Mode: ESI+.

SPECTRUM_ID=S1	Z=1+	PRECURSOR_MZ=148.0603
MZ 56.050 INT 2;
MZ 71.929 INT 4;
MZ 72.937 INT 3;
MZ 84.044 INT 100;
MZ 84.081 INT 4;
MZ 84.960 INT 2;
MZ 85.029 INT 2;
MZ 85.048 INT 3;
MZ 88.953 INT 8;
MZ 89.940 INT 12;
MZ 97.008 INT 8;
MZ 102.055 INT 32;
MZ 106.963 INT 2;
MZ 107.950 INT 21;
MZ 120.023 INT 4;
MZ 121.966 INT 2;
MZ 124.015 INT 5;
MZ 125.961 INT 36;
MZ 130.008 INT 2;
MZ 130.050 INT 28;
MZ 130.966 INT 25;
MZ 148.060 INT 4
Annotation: Precursor loses H2O to 130.050, CH2O2 to 102.055, CH2O2 + H2O to 84.044. Low-mass fragments fit 130.050 C5H8NO3+, 102.055 C4H8NO2+, 84.044 C4H6NO+. Possible markers: 84.044 (glutamate or glutamine fragment). tR 54 s.

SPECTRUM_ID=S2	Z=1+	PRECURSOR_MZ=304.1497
MZ 56.922 INT 4;
MZ 70.029 INT 26 C3H4NO+;
MZ 81.045 INT 6 C4H5N2+;
MZ 84.960 INT 10;
MZ 86.096 INT 95 C5H12N+;
MZ 90.977 INT 13;
MZ 103.867 INT 6;
MZ 127.050 INT 9 C5H7N2O2+;
MZ 132.093 INT 7;
MZ 132.101 INT 52 C6H14NO2+;
MZ 143.118 INT 11 C7H15N2O+;
MZ 145.061 INT 36 C5H9N2O3+;
MZ 173.056 INT 26 C6H9N2O4+;
MZ 189.123 INT 10 C8H17N2O3+;
MZ 197.891 INT 26;
MZ 208.884 INT 11;
MZ 215.902 INT 36;
MZ 226.894 INT 33;
MZ 240.134 INT 30 C11H18N3O3+ (CH2O2 + H2O lost);
MZ 253.880 INT 100;
MZ 276.896 INT 12;
MZ 286.142 INT 13
Annotation: Ion C12H22N3O6+, likely [M+H]+ of C12H21N3O6; structure open. tR 54 s.
Structure candidates for C12H21N3O6 [M+H]+, most likely first: Asp-Gly-Leu, CC(C)CC(NC(=O)CNC(=O)C(N)CC(=O)O)C(=O)O (0.18); Asp-Gly-Ile, CCC(C)C(NC(=O)CNC(=O)C(N)CC(=O)O)C(=O)O (0.07); other (0.75)

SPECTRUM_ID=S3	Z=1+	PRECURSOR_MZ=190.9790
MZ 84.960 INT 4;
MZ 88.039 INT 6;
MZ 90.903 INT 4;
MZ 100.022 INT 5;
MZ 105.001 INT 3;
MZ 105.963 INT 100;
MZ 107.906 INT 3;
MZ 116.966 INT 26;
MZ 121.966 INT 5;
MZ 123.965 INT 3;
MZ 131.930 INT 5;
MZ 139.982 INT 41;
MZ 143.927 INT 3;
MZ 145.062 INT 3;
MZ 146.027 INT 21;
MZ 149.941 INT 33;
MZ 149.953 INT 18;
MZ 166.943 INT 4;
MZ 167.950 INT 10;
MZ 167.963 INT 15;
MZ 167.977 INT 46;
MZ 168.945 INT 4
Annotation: Reads as inorganic or metal-containing ion. tR 55 s.

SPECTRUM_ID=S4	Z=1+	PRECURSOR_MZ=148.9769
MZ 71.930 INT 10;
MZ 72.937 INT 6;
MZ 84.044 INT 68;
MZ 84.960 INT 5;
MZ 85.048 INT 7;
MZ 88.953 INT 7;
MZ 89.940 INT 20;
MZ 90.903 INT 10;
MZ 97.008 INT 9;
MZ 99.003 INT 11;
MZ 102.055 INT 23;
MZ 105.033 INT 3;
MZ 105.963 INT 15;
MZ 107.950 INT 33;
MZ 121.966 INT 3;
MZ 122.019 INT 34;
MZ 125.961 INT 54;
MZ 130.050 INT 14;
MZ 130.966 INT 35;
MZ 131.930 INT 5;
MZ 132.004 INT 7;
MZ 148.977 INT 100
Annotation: Likely iron adduct ion: FeC2H7NO3+. tR 57 s.

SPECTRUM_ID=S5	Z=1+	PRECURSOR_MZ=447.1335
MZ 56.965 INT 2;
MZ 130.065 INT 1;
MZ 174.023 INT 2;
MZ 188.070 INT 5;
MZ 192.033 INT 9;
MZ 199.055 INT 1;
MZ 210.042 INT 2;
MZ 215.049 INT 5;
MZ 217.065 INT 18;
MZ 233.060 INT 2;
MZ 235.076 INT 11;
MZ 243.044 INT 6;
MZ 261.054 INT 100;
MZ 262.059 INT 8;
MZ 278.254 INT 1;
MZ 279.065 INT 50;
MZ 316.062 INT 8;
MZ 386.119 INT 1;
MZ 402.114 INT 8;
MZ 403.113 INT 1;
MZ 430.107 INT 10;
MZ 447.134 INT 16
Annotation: Formula candidates: C25H20FN2O5+ (score 0.13, explains 93%). tR 59 s.

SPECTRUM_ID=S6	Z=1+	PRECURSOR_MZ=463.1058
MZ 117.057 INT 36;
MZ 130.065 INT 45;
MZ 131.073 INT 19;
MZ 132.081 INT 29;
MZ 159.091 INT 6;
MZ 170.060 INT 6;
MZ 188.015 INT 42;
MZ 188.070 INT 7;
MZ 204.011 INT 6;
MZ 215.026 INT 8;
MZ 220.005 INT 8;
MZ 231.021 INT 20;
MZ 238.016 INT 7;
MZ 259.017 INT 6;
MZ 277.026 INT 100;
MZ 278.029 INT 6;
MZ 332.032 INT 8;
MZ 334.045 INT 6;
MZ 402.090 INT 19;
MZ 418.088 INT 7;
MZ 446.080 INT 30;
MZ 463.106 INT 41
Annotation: Precursor loses NH3 to 446.080. Low-mass fragments fit 159.091 C10H11N2+, 132.081 C9H10N+, 130.065 C9H8N+. Possible markers: 130.065 (indole methylene). Formula candidates: C14H19N6O12+ (score 0.23, explains 94%). tR 59 s.

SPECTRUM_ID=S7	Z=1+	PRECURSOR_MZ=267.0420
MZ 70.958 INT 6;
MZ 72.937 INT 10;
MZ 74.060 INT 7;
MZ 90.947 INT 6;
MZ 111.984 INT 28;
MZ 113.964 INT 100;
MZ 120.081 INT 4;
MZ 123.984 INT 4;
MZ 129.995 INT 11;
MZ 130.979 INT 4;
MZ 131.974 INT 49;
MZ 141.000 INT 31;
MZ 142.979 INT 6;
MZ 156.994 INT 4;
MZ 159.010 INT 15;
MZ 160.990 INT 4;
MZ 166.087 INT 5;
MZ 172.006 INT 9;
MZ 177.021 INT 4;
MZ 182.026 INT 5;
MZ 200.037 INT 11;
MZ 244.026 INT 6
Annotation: Likely iron adduct ion: FeC10H15N2O3+. tR 64 s.

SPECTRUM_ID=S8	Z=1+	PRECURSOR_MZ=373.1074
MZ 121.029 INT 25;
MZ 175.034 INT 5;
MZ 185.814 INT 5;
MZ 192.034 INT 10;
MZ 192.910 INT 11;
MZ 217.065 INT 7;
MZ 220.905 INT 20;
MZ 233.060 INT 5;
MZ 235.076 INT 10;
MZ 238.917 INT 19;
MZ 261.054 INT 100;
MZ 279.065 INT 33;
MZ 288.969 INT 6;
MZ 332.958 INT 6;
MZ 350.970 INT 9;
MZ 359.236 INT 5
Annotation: Formula candidates: C23H17O5+ (score 0.36, explains 49%). tR 64 s.

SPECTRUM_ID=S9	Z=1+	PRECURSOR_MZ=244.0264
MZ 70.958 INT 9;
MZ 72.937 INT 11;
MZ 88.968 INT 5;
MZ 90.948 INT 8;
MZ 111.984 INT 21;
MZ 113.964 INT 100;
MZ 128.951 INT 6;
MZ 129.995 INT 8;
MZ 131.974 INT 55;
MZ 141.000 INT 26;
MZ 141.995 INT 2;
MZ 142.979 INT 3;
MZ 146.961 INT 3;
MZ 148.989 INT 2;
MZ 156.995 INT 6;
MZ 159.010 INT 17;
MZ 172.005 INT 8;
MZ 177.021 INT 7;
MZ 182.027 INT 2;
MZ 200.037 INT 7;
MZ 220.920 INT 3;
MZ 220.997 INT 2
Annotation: Reads as inorganic or metal-containing ion. tR 65 s.

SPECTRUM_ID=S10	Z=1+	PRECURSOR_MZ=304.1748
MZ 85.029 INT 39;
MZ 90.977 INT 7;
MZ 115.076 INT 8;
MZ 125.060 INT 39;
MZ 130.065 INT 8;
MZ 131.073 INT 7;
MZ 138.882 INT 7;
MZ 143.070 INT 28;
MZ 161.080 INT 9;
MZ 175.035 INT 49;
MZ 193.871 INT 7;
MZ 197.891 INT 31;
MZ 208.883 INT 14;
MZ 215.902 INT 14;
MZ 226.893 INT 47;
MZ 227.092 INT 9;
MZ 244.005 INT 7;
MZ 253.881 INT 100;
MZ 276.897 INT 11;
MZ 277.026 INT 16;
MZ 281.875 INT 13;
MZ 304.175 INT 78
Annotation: Low-mass fragments fit 143.070 C7H11O3+, 130.065 C9H8N+, 125.060 C7H9O2+, 115.076 C6H11O2+, 85.029 C4H5O2+. tR 68 s.

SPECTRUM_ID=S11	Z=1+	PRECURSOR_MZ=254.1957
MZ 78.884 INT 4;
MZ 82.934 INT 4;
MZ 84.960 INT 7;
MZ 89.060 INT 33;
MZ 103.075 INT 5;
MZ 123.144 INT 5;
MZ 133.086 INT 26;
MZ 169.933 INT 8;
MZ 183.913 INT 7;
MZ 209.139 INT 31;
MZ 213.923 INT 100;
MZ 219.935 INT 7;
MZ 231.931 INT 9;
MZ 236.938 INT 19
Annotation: Ion formula probably C11H28NO5+. Much of the strong signal is not assigned to this ion. tR 68 s.

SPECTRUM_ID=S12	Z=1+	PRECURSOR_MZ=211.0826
MZ 84.960 INT 8;
MZ 140.820 INT 6;
MZ 151.039 INT 6;
MZ 151.060 INT 6;
MZ 151.895 INT 6;
MZ 154.915 INT 10;
MZ 180.064 INT 100 C7H8N4O2+•;
MZ 181.072 INT 7 C7H9N4O2+ (CH2O lost);
MZ 188.921 INT 41;
MZ 206.931 INT 25;
MZ 211.083 INT 35 C8H11N4O3+ (precursor)
Annotation: Ion C8H11N4O3+, likely [M+H]+ of C8H10N4O3; structure open. A better scan would help confirm this. tR 72 s.
Structure candidates for C8H10N4O3 [M+H]+, most likely first: COn1c(=O)c2c(ncn2C)n(C)c1=O (in silico) (0.13); 1-methoxy-3,8-dimethyl-7H-purine-2,6-dione, COn1c(=O)c2[nH]c(C)nc2n(C)c1=O (0.06); 6-methoxy-1,4-dimethylpyrazolo[4,5-d]pyrimidine-5,7-dione, COn1c(=O)c2c(cnn2C)n(C)c1=O (0.04); other (0.77)

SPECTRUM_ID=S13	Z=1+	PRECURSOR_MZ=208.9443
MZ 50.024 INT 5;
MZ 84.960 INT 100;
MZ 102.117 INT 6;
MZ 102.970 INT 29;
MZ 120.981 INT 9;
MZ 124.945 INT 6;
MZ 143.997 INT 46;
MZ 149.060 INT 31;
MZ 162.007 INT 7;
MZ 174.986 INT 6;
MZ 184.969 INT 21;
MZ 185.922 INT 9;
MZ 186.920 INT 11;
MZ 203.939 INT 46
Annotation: Reads as inorganic or metal-containing ion. tR 73 s.

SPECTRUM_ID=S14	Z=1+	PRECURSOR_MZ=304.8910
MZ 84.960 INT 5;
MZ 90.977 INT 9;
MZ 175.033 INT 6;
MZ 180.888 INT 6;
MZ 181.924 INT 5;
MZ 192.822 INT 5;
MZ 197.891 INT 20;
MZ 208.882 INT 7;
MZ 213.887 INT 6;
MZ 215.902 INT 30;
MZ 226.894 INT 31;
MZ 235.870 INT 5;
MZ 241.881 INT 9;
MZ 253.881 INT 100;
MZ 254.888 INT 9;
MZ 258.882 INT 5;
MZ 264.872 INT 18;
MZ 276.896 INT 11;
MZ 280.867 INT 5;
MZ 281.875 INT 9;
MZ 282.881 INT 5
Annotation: Reads as inorganic or metal-containing ion. tR 74 s.

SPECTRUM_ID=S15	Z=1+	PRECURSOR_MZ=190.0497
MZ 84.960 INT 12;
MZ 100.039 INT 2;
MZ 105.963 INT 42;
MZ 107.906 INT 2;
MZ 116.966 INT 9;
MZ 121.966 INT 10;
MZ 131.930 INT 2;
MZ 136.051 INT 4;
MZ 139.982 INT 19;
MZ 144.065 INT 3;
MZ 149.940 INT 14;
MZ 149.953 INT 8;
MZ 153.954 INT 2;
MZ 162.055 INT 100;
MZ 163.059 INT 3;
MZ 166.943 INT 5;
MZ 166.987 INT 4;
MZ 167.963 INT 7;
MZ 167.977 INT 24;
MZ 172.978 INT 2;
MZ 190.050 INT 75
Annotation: Composition C10H8NO3+; not identified further. A better scan would help confirm this. tR 82 s.

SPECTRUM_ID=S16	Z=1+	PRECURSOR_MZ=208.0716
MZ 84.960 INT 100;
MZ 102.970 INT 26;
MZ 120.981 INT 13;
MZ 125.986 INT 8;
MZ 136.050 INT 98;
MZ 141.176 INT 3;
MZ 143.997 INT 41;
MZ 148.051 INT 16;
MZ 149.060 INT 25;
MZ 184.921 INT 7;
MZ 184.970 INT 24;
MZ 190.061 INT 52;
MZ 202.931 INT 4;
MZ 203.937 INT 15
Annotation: Ion C9H10N3O3+, likely [M+H]+ of C9H9N3O3; structure open. tR 82 s.

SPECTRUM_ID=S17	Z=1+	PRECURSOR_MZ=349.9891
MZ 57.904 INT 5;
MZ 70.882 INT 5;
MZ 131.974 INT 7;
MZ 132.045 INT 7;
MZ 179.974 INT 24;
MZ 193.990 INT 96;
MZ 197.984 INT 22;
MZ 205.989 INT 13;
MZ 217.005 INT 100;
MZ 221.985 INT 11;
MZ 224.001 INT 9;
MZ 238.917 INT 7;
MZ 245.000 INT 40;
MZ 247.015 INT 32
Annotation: Formula candidates: C9H14NNaO6PS2+ (score 0.13, explains 86%). tR 83 s.

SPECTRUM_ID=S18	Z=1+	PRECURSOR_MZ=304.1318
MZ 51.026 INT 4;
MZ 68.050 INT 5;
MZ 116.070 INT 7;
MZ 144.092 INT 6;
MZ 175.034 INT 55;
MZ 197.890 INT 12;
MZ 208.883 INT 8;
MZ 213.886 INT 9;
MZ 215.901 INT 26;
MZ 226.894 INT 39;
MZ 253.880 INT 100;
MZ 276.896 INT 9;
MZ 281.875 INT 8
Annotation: Low-mass fragments fit 116.070 C5H10NO2+, 68.050 C4H6N+. tR 84 s.

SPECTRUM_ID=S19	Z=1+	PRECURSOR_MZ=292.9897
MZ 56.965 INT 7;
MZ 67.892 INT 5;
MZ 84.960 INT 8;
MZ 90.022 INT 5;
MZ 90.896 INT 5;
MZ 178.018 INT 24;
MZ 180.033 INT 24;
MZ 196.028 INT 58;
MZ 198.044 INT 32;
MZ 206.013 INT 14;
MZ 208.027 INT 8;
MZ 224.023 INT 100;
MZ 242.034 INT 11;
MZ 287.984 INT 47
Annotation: Likely calcium adduct ion: CaC10H9N2O4S+. tR 84 s.

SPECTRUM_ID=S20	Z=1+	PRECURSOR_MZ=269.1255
MZ 79.968 INT 2;
MZ 84.960 INT 2;
MZ 113.964 INT 2;
MZ 131.974 INT 2;
MZ 132.975 INT 2;
MZ 158.012 INT 3;
MZ 182.058 INT 65 C10H9NNaO+ (C4H9NO lost);
MZ 206.787 INT 2;
MZ 210.053 INT 100 C11H9NNaO2+ (C3H9N lost);
MZ 211.055 INT 6;
MZ 265.971 INT 2;
MZ 269.125 INT 29 C14H18N2NaO2+ (precursor)
Annotation: Likely Hypaphorine, C[N+](C)(C)C(Cc1c[nH]c2ccccc12)C(=O)O (C14H18N2O2, [M+Na]+). tR 86 s.
Structure candidates, most likely first: Hypaphorine, C[N+](C)(C)C(Cc1c[nH]c2ccccc12)C(=O)O as [M+Na]+ (0.81); 3-(1H-indol-3-yl)-2-(propylamino)propanoic acid, CCCNC(Cc1c[nH]c2ccccc12)C(=O)O as [M+Na]+ (0.07); other (0.12)

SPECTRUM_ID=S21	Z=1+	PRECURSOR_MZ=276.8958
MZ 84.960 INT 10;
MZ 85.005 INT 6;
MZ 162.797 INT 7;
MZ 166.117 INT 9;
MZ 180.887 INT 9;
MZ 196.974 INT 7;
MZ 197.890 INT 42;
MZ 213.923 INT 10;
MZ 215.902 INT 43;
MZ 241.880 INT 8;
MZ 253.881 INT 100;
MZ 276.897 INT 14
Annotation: Reads as inorganic or metal-containing ion. tR 89 s.

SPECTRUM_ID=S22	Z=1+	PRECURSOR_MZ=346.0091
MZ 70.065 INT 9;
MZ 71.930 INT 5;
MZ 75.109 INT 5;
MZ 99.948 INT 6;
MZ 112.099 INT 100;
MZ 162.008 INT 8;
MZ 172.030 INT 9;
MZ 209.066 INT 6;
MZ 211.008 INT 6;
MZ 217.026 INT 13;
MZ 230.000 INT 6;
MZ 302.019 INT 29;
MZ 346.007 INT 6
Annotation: Precursor loses CO2 to 302.019. Low-mass fragments fit 70.065 C4H8N+. tR 94 s.

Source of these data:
Source: Homo sapiens
Acquired on: Q Exactive
Dose: dilution factor 1
Material: serum (NIST SRM 1950)
Extract: 80% ethanol
Method: Kinetex 1.7 um C18
Project: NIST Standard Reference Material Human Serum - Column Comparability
